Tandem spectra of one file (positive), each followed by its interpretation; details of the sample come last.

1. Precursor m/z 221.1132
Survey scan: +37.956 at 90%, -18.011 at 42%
strong (>30%): 56.0495 [C3H6N+] 74.0599 [C3H8NO+]
medium (5-30%): 93.8875 120.0647 [C4H10NO3+]
Result: [M+H]+ of C8H16N2O5; a weak lead is threonyl-threonine, CC(O)C(N)C(=O)NC(C(=O)O)C(C)O or something close to it. Likely class: Carboxylic acids and derivatives. RT = 10.7 min Energy setting: 50.
Chance of each structure for C8H16N2O5 [M+H]+: threonyl-threonine, CC(O)C(N)C(=O)NC(C(=O)O)C(C)O, p=65% | CC(O)C(N)C(=O)OC(C)C(N)C(=O)O, p=3% | something else, p=32%

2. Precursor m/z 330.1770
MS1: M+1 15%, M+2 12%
strong (>30%): 70.0649 [C4H8N+] 84.0807 [C5H10N+] 96.0808 [C6H10N+] 271.1279 [C12H19N2O5+ (CH5N3 lost)] 330.1742 [C13H24N5O5+ precursor]
medium (5-30%): 86.0964 [C5H12N+] 98.0967 [C6H12N+] 124.0753 [C7H10NO+] 129.1024 [C6H13N2O+] 141.1025 [C7H13N2O+] 171.0747 183.1241 [C8H15N4O+] 215.1953
Result: Best ion formula, uncertain: C13H24N5O5+. RT = 10.7 min Energy setting: 50.

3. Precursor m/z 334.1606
strong (>30%): 56.0495 [C3H6N+] 72.0807 [C4H10N+] 74.0599 [C3H8NO+] 187.1081 [C8H15N2O3+] 233.1139 [C9H17N2O5+]
medium (5-30%): 58.0648 [C3H8N+] 70.0286 [C3H4NO+] 84.0445 [C4H6NO+] 84.0806 [C5H10N+] 118.0863 [C5H12NO2+] 141.1025 [C7H13N2O+] 154.9490 166.0468
Result: [M+H]+ of C13H23N3O7; a weak lead is Thr-Asp-Val, CC(C)C(NC(=O)C(CC(=O)O)NC(=O)C(N)C(C)O)C(=O)O or something close to it. Likely class: Carboxylic acids and derivatives. RT = 10.7 min Energy setting: 50.
Chance of each structure for C13H23N3O7 [M+H]+: Thr-Asp-Val, CC(C)C(NC(=O)C(CC(=O)O)NC(=O)C(N)C(C)O)C(=O)O, p=41% | Thr-Val-Asp, CC(C)C(NC(=O)C(N)C(C)O)C(=O)NC(CC(=O)O)C(=O)O, p=6% | something else, p=53%

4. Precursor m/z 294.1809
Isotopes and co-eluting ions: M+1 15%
strong (>30%): 84.0807 [C5H10N+] 120.0807 [C8H10N+] 130.0862 [C6H12NO2+]
medium (5-30%): 103.0543 [C8H7+] 129.1022 [C6H13N2O+] 147.1128 [C6H15N2O2+]
Result: [M+H]+ of C15H23N3O3; probably phenylalanyllysine, NCCCCC(NC(=O)C(N)Cc1ccccc1)C(=O)O or a near isomer. Likely class: Carboxylic acids and derivatives. RT = 10.7 min Energy setting: 50.
Chance of each structure for C15H23N3O3 [M+H]+: phenylalanyllysine, NCCCCC(NC(=O)C(N)Cc1ccccc1)C(=O)O, p=75% | Lysylphenylalanine, NCCCCC(N)C(=O)NC(Cc1ccccc1)C(=O)O, p=3% | something else, p=22%

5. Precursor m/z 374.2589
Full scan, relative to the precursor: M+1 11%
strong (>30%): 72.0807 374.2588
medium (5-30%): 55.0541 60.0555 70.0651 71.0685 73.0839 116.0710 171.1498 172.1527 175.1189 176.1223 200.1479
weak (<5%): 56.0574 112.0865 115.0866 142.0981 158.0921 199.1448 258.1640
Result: Best ion formula, uncertain: C16H33N6O4+. What was isolated is the M+1 isotope of that ion. RT = 10.7 min Energy setting: 50.

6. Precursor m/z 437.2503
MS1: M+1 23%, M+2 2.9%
strong (>30%): 70.0650 [C4H8N+] 72.0807 [C4H10N+] 136.0757 [C8H10NO+] 175.1190 [C6H15N4O2+] 437.2509 [C20H33N6O5+ precursor]
medium (5-30%): 60.0556 91.0542 [C7H7+] 112.0868 [C5H10N3+] 115.0866 [C5H11N2O+] 116.0705 [C5H10NO2+] 119.0490 [C8H7O+] 142.0981 [C6H12N3O+] 158.0925 [C6H12N3O2+] 211.1550 [C10H19N4O+] 235.1442 [C13H19N2O2+] 257.1609 [C11H21N4O3+] 274.1864 [C11H24N5O3+] 420.2244 [C20H30N5O5+ (NH3 lost)]
weak (<5%): 55.0541 [C4H7+] 71.0491 130.0976 [C5H12N3O+] 263.1385 [C14H19N2O3+]
Result: [M+H]+ of C20H32N6O5; a weak lead is Tyr-Val-Arg, CC(C)C(NC(=O)C(N)Cc1ccc(O)cc1)C(=O)NC(CCCN=C(N)N)C(=O)O or something close to it. Likely class: Polypeptides. RT = 10.7 min Energy setting: 50.
Chance of each structure for C20H32N6O5 [M+H]+: Tyr-Val-Arg, CC(C)C(NC(=O)C(N)Cc1ccc(O)cc1)C(=O)NC(CCCN=C(N)N)C(=O)O, p=24% | something else, p=76%

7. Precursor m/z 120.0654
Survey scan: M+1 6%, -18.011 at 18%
strong (>30%): 56.0494 [C3H6N+ (CH2O2 + H2O lost)] 74.0600 [C3H8NO+ (CH2O2 lost)] 103.0542
medium (5-30%): 57.0333 [C3H5O+ (CH5NO2 lost)] 77.0385 91.0541 93.0697 102.0548 [C4H8NO2+ (H2O lost)]
weak (<5%): 42.0337 84.0443 [C4H6NO+ (2 H2O lost)] 105.0447
Result: The ion is C4H10NO3+. Likely class: Carboxylic acids and derivatives. Possibly formed in the source. RT = 10.7 min Energy setting: 50.

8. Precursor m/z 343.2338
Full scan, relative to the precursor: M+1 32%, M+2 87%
strong (>30%): 70.0651 [C4H8N+] 84.0807 [C5H10N+] 129.1022 [C6H13N2O+]
medium (5-30%): 72.0808 [C4H10N+] 116.0704 [C5H10NO2+] 127.0869 [C6H11N2O+] 183.1497 [C10H19N2O+]
weak (<5%): 66.9676 70.0064 217.0446 221.1556 243.1385
Result: [M+H]+ of C16H30N4O4; a weak lead is Lys-Val-Pro, CC(C)C(NC(=O)C(N)CCCCN)C(=O)N1CCCC1C(=O)O or something close to it. RT = 10.7 min Energy setting: 50.
Chance of each structure for C16H30N4O4 [M+H]+: Lys-Val-Pro, CC(C)C(NC(=O)C(N)CCCCN)C(=O)N1CCCC1C(=O)O, p=38% | Val-Lys-Pro, CC(C)C(N)C(=O)NC(CCCCN)C(=O)N1CCCC1C(=O)O, p=3% | something else, p=59%

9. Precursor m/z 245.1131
strong (>30%): 70.0650 [C4H8N+] 86.0963 [C5H12N+]
medium (5-30%): 69.0699 [C5H9+]
weak (<5%): 84.0443 181.0972
Result: Best ion formula, uncertain: C10H17N2O5+. The spectrum may be mixed. RT = 10.7 min Energy setting: 50.
Chance of each structure for C10H16N2O5 [M+H]+: Prolylglutamic acid, O=C(O)CCC(NC(=O)C1CCCN1)C(=O)O, p=13% | Glu-Pro, NC(CCC(=O)O)C(=O)N1CCCC1C(=O)O, p=3% | something else, p=84%

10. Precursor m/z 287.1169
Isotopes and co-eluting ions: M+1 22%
strong (>30%): 70.0650 [C4H8N+] 110.0712 [C5H8N3+] 156.0766 [C6H10N3O2+]
medium (5-30%): 56.0493 [C3H6N+] 60.0557 61.0106 [C2H5S+] 86.0965 [C5H12N+] 95.0607 [C5H7N2+] 98.0602 [C5H8NO+] 104.0530 [C4H10NS+] 112.0872 [C5H10N3+] 175.1193 [C6H15N4O2+] 271.1774
weak (<5%): 71.0489 83.0604 [C4H7N2+] 116.0707 [C5H10NO2+] 130.0970 158.0932 229.1553
Result: [M+H]+ of C11H18N4O3S; a weak lead is methionylhistidine, CSCCC(N)C(=O)NC(Cc1cnc[nH]1)C(=O)O or something close to it. Likely class: Carboxylic acids and derivatives. RT = 10.7 min Energy setting: 50.
Chance of each structure for C11H18N4O3S [M+H]+: methionylhistidine, CSCCC(N)C(=O)NC(Cc1cnc[nH]1)C(=O)O, p=52% | something else, p=48%

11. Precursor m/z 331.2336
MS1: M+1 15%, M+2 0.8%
strong (>30%): 84.0807 [C5H10N+] 129.1022 [C6H13N2O+]
medium (5-30%): 86.0963 [C5H12N+] 197.1650 [C11H21N2O+]
weak (<5%): 101.1074 152.1438
Result: [M+H]+ of C15H30N4O4; a weak lead is Lys-Ala-Leu, CC(C)CC(NC(=O)C(C)NC(=O)C(N)CCCCN)C(=O)O or something close to it. Likely class: Polypeptides. RT = 10.7 min Energy setting: 50.
Chance of each structure for C15H30N4O4 [M+H]+: Lys-Ala-Ile, CCC(C)C(NC(=O)C(C)NC(=O)C(N)CCCCN)C(=O)O, p=30% | Lys-Ala-Leu, CC(C)CC(NC(=O)C(C)NC(=O)C(N)CCCCN)C(=O)O, p=12% | Lys-Ile-Ala, CCC(C)C(NC(=O)C(N)CCCCN)C(=O)NC(C)C(=O)O, p=5% | something else, p=53%

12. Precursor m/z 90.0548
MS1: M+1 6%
strong (>30%): 44.0494 [C2H6N+ (CH2O2 lost)]
weak (<5%): 90.0549 [C3H8NO2+ precursor]
Result: [M+H]+ of C3H7NO2; best candidate, uncertain: Alanine, CC(N)C(=O)O. Likely class: Carboxylic acids and derivatives. RT = 10.7 min Energy setting: 50.
Chance of each structure for C3H7NO2 [M+H]+: Alanine, CC(N)C(=O)O, p=51% | Sarcosine, CNCC(=O)O, p=13% | something else, p=36%

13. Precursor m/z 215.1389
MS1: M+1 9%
strong (>30%): 70.0650 [C4H8N+]
weak (<5%): 72.0806
Result: [M+H]+ of C10H18N2O3; probably H-Pro-Val-OH, CC(C)C(NC(=O)C1CCCN1)C(=O)O or a near isomer. RT = 10.7 min Energy setting: 50.
Chance of each structure for C10H18N2O3 [M+H]+: H-Pro-Val-OH, CC(C)C(NC(=O)C1CCCN1)C(=O)O, p=78% | something else, p=22%

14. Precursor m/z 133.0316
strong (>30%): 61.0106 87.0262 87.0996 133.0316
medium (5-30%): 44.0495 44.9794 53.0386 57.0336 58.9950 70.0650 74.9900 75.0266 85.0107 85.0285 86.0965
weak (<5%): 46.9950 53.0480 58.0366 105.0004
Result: Neutral losses: CH2O2 to 87.0262. Small ions: 85.0285 C4H5O2+, 57.0336 C3H5O+, 53.0386 C4H5+. The spectrum may be mixed. RT = 10.7 min Energy setting: 50.

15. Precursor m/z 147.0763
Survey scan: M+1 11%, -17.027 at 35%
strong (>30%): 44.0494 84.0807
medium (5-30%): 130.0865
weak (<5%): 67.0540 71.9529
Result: Likely formula C5H10N2O3 ([M+H]+, ion C5H11N2O3+). RT = 10.7 min Energy setting: 50.

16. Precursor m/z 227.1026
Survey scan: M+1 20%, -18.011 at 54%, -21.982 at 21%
strong (>30%): 70.0650 [C4H8N+] 84.0444 [C4H6NO+] 116.0704 [C5H10NO2+]
medium (5-30%): 52.0770 58.0652 [C3H8N+] 68.0495 [C4H6N+] 72.0810 [C4H10N+] 78.9254 82.0651 [C5H8N+] 86.0964 [C5H12N+] 113.0714 [C5H9N2O+] 124.1112 [C8H14N+] 125.0723 153.1392 181.1338 210.1319
Result: [M+H]+ of C10H14N2O4; probably PyroGlu-Pro, O=C1CCC(C(=O)N2CCCC2C(=O)O)N1 or a near isomer. RT = 10.7 min Energy setting: 50.
Chance of each structure: PyroGlu-Pro, O=C1CCC(C(=O)N2CCCC2C(=O)O)N1 as [M+H]+, p=39% | Glu-Pro, NC(CCC(=O)O)C(=O)N1CCCC1C(=O)O as [M+H-H2O]+, p=6% | something else, p=55%

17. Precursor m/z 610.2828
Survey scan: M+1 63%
strong (>30%): 70.0650 [C4H8N+] 127.0867 [C6H11N2O+]
medium (5-30%): 86.0602 [C4H8NO+] 155.0811 [C7H11N2O2+] 171.0774 189.0871 [C7H13N2O4+] 286.1404 553.2680
Result: [M+H]+ of C26H39N7O10; a weak lead is NCC(=O)N1CCCC1C(=O)N1CC(O)CC1C(=O)NCC(=O)N1CCCC1C(=O)N1CC(O)CC1C(=O)NCC(=O)O or something close to it. Likely class: Carboxylic acids and derivatives. RT = 10.7 min Energy setting: 50.
Chance of each structure for C26H39N7O10 [M+H]+: NCC(=O)N1CCCC1C(=O)N1CC(O)CC1C(=O)NCC(=O)N1CCCC1C(=O)N1CC(O)CC1C(=O)NCC(=O)O, p=56% | something else, p=44%

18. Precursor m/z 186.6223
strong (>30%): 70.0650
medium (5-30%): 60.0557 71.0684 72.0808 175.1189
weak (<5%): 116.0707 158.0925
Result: Not annotated. The spectrum may be mixed. RT = 10.7 min Energy setting: 50.

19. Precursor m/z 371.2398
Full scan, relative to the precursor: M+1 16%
strong (>30%): 70.0650 [C4H8N+]
medium (5-30%): 60.0555 72.0807 [C4H10N+] 116.0705 [C5H10NO2+] 169.1335 [C9H17N2O+] 175.1189 [C6H15N4O2+] 371.2400 [C16H31N6O4+ precursor]
weak (<5%): 130.0975 158.0924 [C6H12N3O2+] 197.1281 [C10H17N2O2+] 257.1606 354.2137 [C16H28N5O4+ (NH3 lost)]
Result: [M+H]+ of C16H30N6O4; a weak lead is prolylvalylarginine, CC(C)C(NC(=O)C1CCCN1)C(=O)NC(CCCN=C(N)N)C(=O)O or something close to it. Likely class: Polypeptides. RT = 10.7 min Energy setting: 50.
Chance of each structure for C16H30N6O4 [M+H]+: prolylvalylarginine, CC(C)C(NC(=O)C1CCCN1)C(=O)NC(CCCN=C(N)N)C(=O)O, p=66% | something else, p=34%

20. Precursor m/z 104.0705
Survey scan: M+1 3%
strong (>30%): 56.0494 [C3H6N+ (CH4O2 lost)] 61.0106
medium (5-30%): 57.0334 [C3H5O+ (CH5NO lost)] 58.0651 [C3H8N+ (CH2O2 lost)] 104.0704 [C4H10NO2+ precursor]
weak (<5%): 74.0603 87.0440
Result: Likely formula C4H9NO2 ([M+H]+, ion C4H10NO2+). RT = 10.7 min Energy setting: 50.
Chance of each structure for C4H9NO2 [M+H]+: (3-aminooxetan-3-yl)methanol, NC1(CO)COC1, p=11% | something else, p=89%

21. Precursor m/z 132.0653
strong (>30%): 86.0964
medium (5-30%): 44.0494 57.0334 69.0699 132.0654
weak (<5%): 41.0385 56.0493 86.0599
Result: The ion is C5H10NO3+. Some main peaks are unassigned, so the spectrum may be mixed. The spectrum may be mixed. RT = 10.7 min Energy setting: 50.

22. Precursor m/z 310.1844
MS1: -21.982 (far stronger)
strong (>30%): 137.0688 [C5H10N2NaO+] 179.0907 [C6H12N4NaO+] 250.1524 [C11H21N3NaO2+ (CH4N2O lost)] 310.1840 [C12H25N5NaO3+ precursor]
medium (5-30%): 52.9804 66.8848 150.9448 152.1086
Result: Likely formula C12H25N5O3 ([M+Na]+, ion C12H25N5NaO3+). Likely class: Carboxylic acids and derivatives. A better scan would help confirm this. RT = 10.7 min Energy setting: 50.

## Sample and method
MS platform: Thermo Orbitrap Exploris 240
Sample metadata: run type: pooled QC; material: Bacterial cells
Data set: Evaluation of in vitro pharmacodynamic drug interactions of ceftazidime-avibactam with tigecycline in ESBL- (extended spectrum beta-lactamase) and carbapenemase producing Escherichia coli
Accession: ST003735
